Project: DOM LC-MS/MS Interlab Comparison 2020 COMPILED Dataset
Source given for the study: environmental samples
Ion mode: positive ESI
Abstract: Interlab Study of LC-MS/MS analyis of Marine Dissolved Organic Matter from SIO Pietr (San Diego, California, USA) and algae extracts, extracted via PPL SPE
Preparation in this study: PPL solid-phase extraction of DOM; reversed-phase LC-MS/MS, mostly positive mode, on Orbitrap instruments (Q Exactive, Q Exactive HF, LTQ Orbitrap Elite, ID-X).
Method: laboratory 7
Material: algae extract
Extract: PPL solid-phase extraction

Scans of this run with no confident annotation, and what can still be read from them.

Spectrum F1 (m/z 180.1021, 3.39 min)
MAJOR (>25%): [120.081 [C8H10N+ (C2H4O2 lost)] / 152.107 [C9H14NO+ (CO lost)] / 162.128 / 174.985 / 180.102 [C10H14NO2+ precursor]]
MINOR (<25%): [56.966 / 83.086 [C6H11+ (C4H3NO2 lost)] / 92.050 [C6H6N+ (C4H8O2 lost)] / 97.102 [C7H13+ (C3HNO2 lost)] / 110.060 [C6H8NO+ (C4H6O lost)] / 121.065 [C8H9O+ (C2H5NO lost)] / 134.096 [C9H12N+ (CH2O2 lost)] / 134.105 / 138.055 [C7H8NO2+ (C3H6 lost)] / 138.091 [C8H12NO+ (C2H2O lost)] / 152.070 [C8H10NO2+ (C2H4 lost)] / 156.975 / 162.090]
Assignment: Likely formula C10H13NO2 ([M+H]+, ion C10H14NO2+). Estimated probability 0.72.
Ranked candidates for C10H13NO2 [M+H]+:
- fusaric acid, CCCCc1ccc(C(=O)O)nc1: 34%
- none of these: 66%

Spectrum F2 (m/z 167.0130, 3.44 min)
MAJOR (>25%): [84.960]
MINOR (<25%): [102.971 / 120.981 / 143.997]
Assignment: Likely inorganic or metal-containing ion. Estimated probability 0.80.

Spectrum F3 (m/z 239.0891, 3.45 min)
MAJOR (>25%): [239.089 [C10H16NaO5+ precursor]]
MINOR (<25%): [81.070 [C6H9+] / 84.960 / 89.060 [C4H9O2+] / 93.070 [C7H9+] / 95.086 [C7H11+] / 107.086 [C8H11+] / 109.065 [C7H9O+] / 109.101 [C8H13+] / 119.086 [C9H11+] / 121.101 [C9H13+] / 123.081 [C8H11O+] / 133.101 / 151.075 [C9H11O2+ (CH5NaO3 lost)] / 161.096 / 165.091 [C10H13O2+ (H3NaO3 lost)] / 175.112 / 179.070 [C10H11O3+ (H5NaO2 lost)] / 179.106 / 207.102 / 207.138 / 221.114]
Assignment: Ion formula C10H16NaO5+; adduct and structure open. Another ion of the same compound would help confirm this. Estimated probability 0.98.

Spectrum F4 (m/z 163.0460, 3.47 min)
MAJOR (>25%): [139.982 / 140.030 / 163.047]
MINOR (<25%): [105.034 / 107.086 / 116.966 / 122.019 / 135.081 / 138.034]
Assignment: Unknown.

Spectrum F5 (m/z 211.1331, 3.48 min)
MAJOR (>25%): [151.075 [C9H11O2+ (C3H8O lost)] / 175.112 [C12H15O+ (2 H2O lost)] / 193.122]
MINOR (<25%): [69.034 [C4H5O+] / 81.070 [C6H9+] / 84.960 / 95.050 [C6H7O+] / 95.086 [C7H11+] / 105.070 [C8H9+] / 107.086 [C8H11+] / 109.065 [C7H9O+] / 109.101 [C8H13+] / 119.086 [C9H11+ (C3H8O3 lost)] / 123.081 [C8H11O+ (C4H8O2 lost)] / 133.101 [C10H13+ (C2H6O3 lost)] / 137.096 [C9H13O+ (C3H6O2 lost)] / 147.080 [C10H11O+ (C2H8O2 lost)] / 147.117 [C11H15+ (CH2O2 + H2O lost)] / 151.112 [C10H15O+ (C2H4O2 lost)] / 165.091 [C10H13O2+ (C2H6O lost)] / 206.094 / 211.131 [C12H19O3+ precursor]]
Assignment: Likely formula C12H18O3 ([M+H]+, ion C12H19O3+). Estimated probability 0.85.
Ranked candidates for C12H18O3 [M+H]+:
- Jasmonic acid, CCC=CCC1C(=O)CCC1CC(=O)O: 17%
- none of these: 83%

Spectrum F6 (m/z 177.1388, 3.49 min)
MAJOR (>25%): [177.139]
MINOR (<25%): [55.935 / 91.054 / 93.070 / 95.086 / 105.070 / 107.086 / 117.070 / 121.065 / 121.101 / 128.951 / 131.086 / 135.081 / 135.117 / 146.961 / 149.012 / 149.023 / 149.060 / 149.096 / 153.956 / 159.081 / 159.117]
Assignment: Best ion formula, uncertain: C11H17N2+. Another ion of the same compound would help confirm this.

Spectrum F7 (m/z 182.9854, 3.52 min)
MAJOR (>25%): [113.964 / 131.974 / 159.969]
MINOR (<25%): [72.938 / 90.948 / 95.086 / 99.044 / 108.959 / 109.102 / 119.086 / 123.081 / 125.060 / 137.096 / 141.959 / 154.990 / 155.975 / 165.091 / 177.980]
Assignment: Probably not a sample metabolite as such: iron adduct ion, FeC5H7N2O2+. This scan alone may not settle the call. Estimated probability 0.92.

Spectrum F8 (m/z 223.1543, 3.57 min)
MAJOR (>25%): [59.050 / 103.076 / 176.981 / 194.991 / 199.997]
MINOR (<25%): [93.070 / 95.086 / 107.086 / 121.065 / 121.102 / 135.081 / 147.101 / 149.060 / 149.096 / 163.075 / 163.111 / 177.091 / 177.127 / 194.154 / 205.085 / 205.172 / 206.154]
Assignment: Likely formula C10H22O5 ([M+H]+, ion C10H23O5+). Much of the strong signal is not assigned to this ion.

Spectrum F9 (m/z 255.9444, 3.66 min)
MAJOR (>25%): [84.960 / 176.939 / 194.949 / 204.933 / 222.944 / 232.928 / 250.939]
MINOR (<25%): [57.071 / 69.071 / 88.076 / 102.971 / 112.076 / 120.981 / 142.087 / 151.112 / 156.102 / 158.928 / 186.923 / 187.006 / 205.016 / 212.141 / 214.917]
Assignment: Likely inorganic or metal-containing ion. Estimated probability 0.80.

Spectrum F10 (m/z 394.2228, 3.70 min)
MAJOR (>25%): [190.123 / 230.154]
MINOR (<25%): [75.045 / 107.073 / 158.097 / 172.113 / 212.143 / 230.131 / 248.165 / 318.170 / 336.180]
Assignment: Precursor loses C6H10O4 to 248.165. Ranked ion formulas (unconfirmed): C21H32NO6+ 0.84. Under C21H32NO6+: fragment formulas: 248.165 C15H22NO2+, 230.154 C15H20NO+, 212.143 C15H18N+, 190.123 C12H16NO+, 172.113 C12H14N+, 158.097 C11H12N+, 75.045 C3H7O2+.

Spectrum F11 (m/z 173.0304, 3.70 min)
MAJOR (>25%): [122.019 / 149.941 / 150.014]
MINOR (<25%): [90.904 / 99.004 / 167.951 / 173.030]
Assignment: Likely inorganic or metal-containing ion. This scan alone may not settle the call. Estimated probability 0.78.

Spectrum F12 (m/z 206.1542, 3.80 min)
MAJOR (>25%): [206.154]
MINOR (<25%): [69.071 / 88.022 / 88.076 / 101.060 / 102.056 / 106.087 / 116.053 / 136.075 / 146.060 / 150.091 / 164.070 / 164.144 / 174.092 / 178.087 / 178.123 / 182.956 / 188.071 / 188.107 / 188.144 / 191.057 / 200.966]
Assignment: Best ion formula, uncertain: C13H20NO+. Another ion of the same compound would help confirm this.

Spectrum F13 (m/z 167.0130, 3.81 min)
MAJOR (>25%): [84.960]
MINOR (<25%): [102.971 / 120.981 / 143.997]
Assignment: Likely inorganic or metal-containing ion. Estimated probability 0.80.

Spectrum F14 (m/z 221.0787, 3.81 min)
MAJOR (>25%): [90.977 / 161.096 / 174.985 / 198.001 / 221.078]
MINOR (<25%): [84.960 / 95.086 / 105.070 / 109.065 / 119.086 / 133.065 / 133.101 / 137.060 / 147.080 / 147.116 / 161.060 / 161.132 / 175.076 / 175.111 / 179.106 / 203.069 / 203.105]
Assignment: Ion formula C10H14NaO4+; adduct and structure open. Another ion of the same compound would help confirm this.

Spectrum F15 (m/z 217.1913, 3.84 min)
MAJOR (>25%): [84.960 / 109.102 [C8H13+] / 127.112 [C8H15O+ (C3H10N2O lost)] / 172.133 [C9H18NO2+ (C2H7N lost)] / 173.118]
MINOR (<25%): [55.055 [C4H7+] / 69.071 [C5H9+] / 81.070 [C6H9+] / 83.086 [C6H11+] / 93.070 [C7H9+] / 111.045 [C6H7O2+] / 119.086 [C9H11+ (C2H14N2O2 lost)] / 129.055 / 129.070 / 155.070 / 157.101 / 171.081 / 171.117 / 173.081 / 175.076 / 189.128 / 199.112]
Assignment: Best ion formula, uncertain: C11H25N2O2+. Another ion of the same compound would help confirm this. Estimated probability 0.57.

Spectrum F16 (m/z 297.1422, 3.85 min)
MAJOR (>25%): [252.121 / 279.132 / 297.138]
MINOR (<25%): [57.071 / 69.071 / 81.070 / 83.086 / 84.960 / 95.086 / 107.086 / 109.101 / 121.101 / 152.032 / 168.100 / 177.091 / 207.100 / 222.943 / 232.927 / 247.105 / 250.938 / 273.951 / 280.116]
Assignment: Precursor loses NH3 to 280.116, H2O to 279.132, CH3NO to 252.121, C5H7NO3 to 168.100. Fragments with one fitting formula: 109.101 C8H13+, 107.086 C8H11+, 95.086 C7H11+, 83.086 C6H11+, 81.070 C6H9+.

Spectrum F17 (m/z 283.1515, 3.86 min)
MAJOR (>25%): [283.151 [C13H24NaO5+ precursor]]
MINOR (<25%): [57.071 [C4H9+] / 67.055 [C5H7+] / 69.071 [C5H9+] / 71.086 [C5H11+] / 81.070 [C6H9+] / 83.086 [C6H11+] / 89.060 [C4H9O2+] / 93.070 [C7H9+] / 95.086 [C7H11+] / 97.102 [C7H13+] / 99.044 [C5H7O2+] / 107.086 [C8H11+] / 109.065 [C7H9O+] / 109.101 [C8H13+] / 121.101 [C9H13+] / 135.080 [C9H11O+] / 177.091 [C11H13O2+] / 205.121 [C11H18NaO2+ (C2H6O3 lost)] / 247.132 / 265.116 / 265.141]
Assignment: Best ion formula, uncertain: C13H24NaO5+. This spectrum alone may not be enough to confirm it. Estimated probability 0.57.

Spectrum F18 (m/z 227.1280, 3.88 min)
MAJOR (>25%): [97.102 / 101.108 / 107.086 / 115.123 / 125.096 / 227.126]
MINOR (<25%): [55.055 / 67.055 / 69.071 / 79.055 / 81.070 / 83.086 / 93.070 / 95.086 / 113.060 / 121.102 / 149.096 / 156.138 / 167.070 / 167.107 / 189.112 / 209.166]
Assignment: Precursor loses C2H4O2 to 167.107, C5H8O4 to 95.086, C6H10O4 to 81.070. Fragments with one fitting formula: 149.096 C10H13O+, 125.096 C8H13O+, 121.102 C9H13+, 115.123 C6H15N2+, 113.060 C6H9O2+, 107.086 C8H11+, 101.108 C5H13N2+, 97.102 C7H13+, 95.086 C7H11+, 93.070 C7H9+, 83.086 C6H11+, 81.070 C6H9+, 69.071 C5H9+, 67.055 C5H7+.

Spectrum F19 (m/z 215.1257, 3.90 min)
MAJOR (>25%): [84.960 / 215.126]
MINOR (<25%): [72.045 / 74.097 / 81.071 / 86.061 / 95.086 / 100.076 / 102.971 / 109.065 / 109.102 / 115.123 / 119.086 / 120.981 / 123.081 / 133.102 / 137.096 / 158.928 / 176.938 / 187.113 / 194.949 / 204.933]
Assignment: Best ion formula, uncertain: C9H20NaO4+. Another ion of the same compound would help confirm this.

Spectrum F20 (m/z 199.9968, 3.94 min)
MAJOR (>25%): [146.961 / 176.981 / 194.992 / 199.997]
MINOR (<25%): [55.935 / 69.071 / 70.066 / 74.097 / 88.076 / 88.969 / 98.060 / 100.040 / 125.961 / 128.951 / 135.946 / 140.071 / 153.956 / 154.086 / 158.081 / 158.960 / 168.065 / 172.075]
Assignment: Probably not a sample metabolite as such: iron adduct ion, FeC2H9N4O2Na+. Estimated probability 0.95.

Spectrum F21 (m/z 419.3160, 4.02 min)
MAJOR (>25%): [57.071 [C4H9+] / 71.086 [C5H11+] / 85.102 [C6H13+] / 149.024 [C8H5O3+]]
MINOR (<25%): [127.148 [C9H19+] / 167.034 [C8H7O4+]]
Assignment: Likely formula C26H42O4 ([M+H]+, ion C26H43O4+). Class: Benzene and substituted derivatives. Estimated probability 0.97.
Ranked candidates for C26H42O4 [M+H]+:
- Diisononyl phthalate, CC(C)CCCCCCOC(=O)c1ccccc1C(=O)OCCCCCCC(C)C: 30%
- Bis(3,5,5-trimethylhexyl) phthalate, CC(CCOC(=O)c1ccccc1C(=O)OCCC(C)CC(C)(C)C)CC(C)(C)C: 5%
- bis(2,4-dimethylheptyl) benzene-1,2-dicarboxylate, CCCC(C)CC(C)COC(=O)c1ccccc1C(=O)OCC(C)CC(C)CCC: 3%
- none of these: 62%

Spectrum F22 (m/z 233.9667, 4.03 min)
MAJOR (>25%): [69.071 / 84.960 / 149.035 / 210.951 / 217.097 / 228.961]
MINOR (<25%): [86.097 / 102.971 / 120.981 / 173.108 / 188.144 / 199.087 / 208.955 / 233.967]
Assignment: Likely inorganic or metal-containing ion. This scan alone may not settle the call. Estimated probability 0.78.
